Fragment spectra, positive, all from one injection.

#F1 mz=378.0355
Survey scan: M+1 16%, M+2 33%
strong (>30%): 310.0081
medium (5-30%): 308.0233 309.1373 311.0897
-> Reads as inorganic or metal-containing ion. A better scan would help confirm this. It comes off at 47.4 min. Energy setting: 35.

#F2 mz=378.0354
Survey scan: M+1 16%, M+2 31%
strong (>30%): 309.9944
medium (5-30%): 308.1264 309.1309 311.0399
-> Reads as inorganic or metal-containing ion. A better scan would help confirm this. It comes off at 47.4 min. Energy setting: 35.

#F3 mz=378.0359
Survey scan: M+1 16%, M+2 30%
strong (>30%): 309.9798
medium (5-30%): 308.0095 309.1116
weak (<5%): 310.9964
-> Reads as inorganic or metal-containing ion. A better scan would help confirm this. It comes off at 47.5 min. Energy setting: 35.

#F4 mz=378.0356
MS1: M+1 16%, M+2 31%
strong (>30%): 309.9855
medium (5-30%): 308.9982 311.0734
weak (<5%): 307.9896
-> Reads as inorganic or metal-containing ion. A better scan would help confirm this. It comes off at 47.5 min. Energy setting: 35.

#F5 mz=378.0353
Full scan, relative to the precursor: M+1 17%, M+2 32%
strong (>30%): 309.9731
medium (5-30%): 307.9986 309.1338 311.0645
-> Reads as inorganic or metal-containing ion. A better scan would help confirm this. It comes off at 47.5 min. Energy setting: 35.

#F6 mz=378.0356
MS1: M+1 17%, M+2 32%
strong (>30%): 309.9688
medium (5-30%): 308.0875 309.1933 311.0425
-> Reads as inorganic or metal-containing ion. A better scan would help confirm this. It comes off at 47.5 min. Energy setting: 35.

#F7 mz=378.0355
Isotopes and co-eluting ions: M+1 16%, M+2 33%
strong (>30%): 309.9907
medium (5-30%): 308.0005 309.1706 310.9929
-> Reads as inorganic or metal-containing ion. A better scan would help confirm this. It comes off at 47.6 min. Energy setting: 35.

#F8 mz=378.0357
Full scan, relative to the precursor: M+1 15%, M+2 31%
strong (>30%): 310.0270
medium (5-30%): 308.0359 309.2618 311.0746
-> Reads as inorganic or metal-containing ion. A better scan would help confirm this. It comes off at 47.6 min. Energy setting: 35.

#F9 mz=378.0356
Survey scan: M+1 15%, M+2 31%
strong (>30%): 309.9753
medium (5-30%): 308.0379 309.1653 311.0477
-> Reads as inorganic or metal-containing ion. A better scan would help confirm this. It comes off at 47.7 min. Energy setting: 35.

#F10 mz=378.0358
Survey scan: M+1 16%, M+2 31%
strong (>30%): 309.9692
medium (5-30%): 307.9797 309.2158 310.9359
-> Reads as inorganic or metal-containing ion. A better scan would help confirm this. It comes off at 47.7 min. Energy setting: 35.

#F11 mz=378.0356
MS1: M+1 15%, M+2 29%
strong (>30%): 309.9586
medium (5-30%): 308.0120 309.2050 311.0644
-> Reads as inorganic or metal-containing ion. A better scan would help confirm this. It comes off at 47.7 min. Energy setting: 35.

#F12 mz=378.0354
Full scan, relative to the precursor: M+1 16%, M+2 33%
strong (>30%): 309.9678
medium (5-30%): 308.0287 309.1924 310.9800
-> Reads as inorganic or metal-containing ion. A better scan would help confirm this. It comes off at 47.8 min. Energy setting: 35.

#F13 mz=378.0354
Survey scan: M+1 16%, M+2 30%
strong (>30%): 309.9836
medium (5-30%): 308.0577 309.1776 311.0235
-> Reads as inorganic or metal-containing ion. A better scan would help confirm this. It comes off at 47.8 min. Energy setting: 35.

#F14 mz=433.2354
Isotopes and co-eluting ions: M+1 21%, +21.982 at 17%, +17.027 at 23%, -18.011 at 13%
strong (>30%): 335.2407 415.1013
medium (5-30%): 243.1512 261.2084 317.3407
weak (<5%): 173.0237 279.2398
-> Best ion formula, uncertain: C21H38O7P+. A better scan would help confirm this. It comes off at 47.8 min. Energy setting: 35.

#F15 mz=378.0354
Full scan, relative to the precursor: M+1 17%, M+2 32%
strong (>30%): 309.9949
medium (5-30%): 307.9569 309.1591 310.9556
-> Reads as inorganic or metal-containing ion. A better scan would help confirm this. It comes off at 47.8 min. Energy setting: 35.

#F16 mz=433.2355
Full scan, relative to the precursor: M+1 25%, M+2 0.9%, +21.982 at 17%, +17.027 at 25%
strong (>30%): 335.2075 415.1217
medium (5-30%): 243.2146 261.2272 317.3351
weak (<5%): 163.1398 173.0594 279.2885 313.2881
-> Best ion formula, uncertain: C21H38O7P+. A better scan would help confirm this. It comes off at 47.8 min. Energy setting: 35.

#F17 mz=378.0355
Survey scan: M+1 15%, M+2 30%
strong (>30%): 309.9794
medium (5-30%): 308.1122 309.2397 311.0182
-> Reads as inorganic or metal-containing ion. A better scan would help confirm this. It comes off at 47.9 min. Energy setting: 35.

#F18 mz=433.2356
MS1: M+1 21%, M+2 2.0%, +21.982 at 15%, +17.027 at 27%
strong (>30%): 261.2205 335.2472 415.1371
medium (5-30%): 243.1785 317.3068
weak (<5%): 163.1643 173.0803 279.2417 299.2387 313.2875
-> Best ion formula, uncertain: C21H38O7P+. A better scan would help confirm this. Much of the strong signal is not assigned to this ion. It comes off at 47.9 min. Energy setting: 35.

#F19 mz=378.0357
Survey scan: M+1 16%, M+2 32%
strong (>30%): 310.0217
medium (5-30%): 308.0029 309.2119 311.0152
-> Reads as inorganic or metal-containing ion. A better scan would help confirm this. It comes off at 47.9 min. Energy setting: 35.

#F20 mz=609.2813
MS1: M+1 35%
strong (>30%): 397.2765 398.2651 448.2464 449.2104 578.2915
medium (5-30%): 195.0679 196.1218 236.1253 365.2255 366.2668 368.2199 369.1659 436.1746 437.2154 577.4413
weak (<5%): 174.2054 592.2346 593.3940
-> Best ion formula, uncertain: C33H41N2O9+. A better scan would help confirm this. It comes off at 47.9 min. Energy setting: 35.
Annotated peaks: 448.2464 C28H34NO4+; 436.1746 C25H26NO6+; 369.1659 C17H25N2O7+; 368.2199 C23H30NO3+

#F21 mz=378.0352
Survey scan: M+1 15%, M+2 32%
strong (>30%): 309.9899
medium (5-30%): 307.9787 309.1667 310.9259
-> Reads as inorganic or metal-containing ion. A better scan would help confirm this. It comes off at 47.9 min. Energy setting: 35.

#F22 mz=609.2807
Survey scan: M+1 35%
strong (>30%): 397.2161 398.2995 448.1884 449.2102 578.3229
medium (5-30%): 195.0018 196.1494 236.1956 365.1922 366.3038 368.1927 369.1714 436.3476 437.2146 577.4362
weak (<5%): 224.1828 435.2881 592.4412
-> Tentatively Reserpine, COC(=O)C1C2CC3c4[nH]c5cc(OC)ccc5c4CCN3CC2CC(OC(=O)c2cc(OC)c(OC)c(OC)c2)C1OC (C33H40N2O9, [M+H]+). It comes off at 47.9 min. Energy setting: 35.
Chance of each structure for C33H40N2O9 [M+H]+: Reserpine, COC(=O)C1C2CC3c4[nH]c5cc(OC)ccc5c4CCN3CC2CC(OC(=O)c2cc(OC)c(OC)c(OC)c2)C1OC (57%); Methoserpidine, COC(=O)C1C2CC3c4[nH]c5ccc(OC)cc5c4CCN3CC2CC(OC(=O)c2cc(OC)c(OC)c(OC)c2)C1OC (19%); something else (24%)
Annotated peaks: 448.1884 C30H26NO3+; 369.1714 C22H25O5+; 368.1927 C15H30NO9+

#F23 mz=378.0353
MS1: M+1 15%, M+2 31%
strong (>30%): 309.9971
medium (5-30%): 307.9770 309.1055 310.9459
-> Reads as inorganic or metal-containing ion. A better scan would help confirm this. It comes off at 47.9 min. Energy setting: 35.

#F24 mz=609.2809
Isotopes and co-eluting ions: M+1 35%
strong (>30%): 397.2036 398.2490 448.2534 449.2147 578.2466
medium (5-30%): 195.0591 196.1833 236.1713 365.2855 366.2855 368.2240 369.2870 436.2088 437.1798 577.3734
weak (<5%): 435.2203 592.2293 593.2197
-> Tentatively Reserpine, COC(=O)C1C2CC3c4[nH]c5cc(OC)ccc5c4CCN3CC2CC(OC(=O)c2cc(OC)c(OC)c(OC)c2)C1OC (C33H40N2O9, [M+H]+). A better scan would help confirm this. It comes off at 48.0 min. Energy setting: 35.
Chance of each structure for C33H40N2O9 [M+H]+: Reserpine, COC(=O)C1C2CC3c4[nH]c5cc(OC)ccc5c4CCN3CC2CC(OC(=O)c2cc(OC)c(OC)c(OC)c2)C1OC (53%); Methoserpidine, COC(=O)C1C2CC3c4[nH]c5ccc(OC)cc5c4CCN3CC2CC(OC(=O)c2cc(OC)c(OC)c(OC)c2)C1OC (15%); something else (32%)
Annotated peaks: 437.1798 C22H29O9+; 398.2490 C28H32NO+; 368.2240 C23H30NO3+; 365.2855 C26H37O+

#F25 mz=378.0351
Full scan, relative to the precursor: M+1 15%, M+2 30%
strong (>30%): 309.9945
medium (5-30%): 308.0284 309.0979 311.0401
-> Reads as inorganic or metal-containing ion. A better scan would help confirm this. It comes off at 48.0 min. Energy setting: 35.

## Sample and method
Listed for the study as a whole: Jatropha curcas, blank sample
Instrument: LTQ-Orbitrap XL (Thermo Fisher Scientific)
This injection: dev stage: stage 3; tissue: fruit; isolate: KDRI2022_SE15_JC0003
Project: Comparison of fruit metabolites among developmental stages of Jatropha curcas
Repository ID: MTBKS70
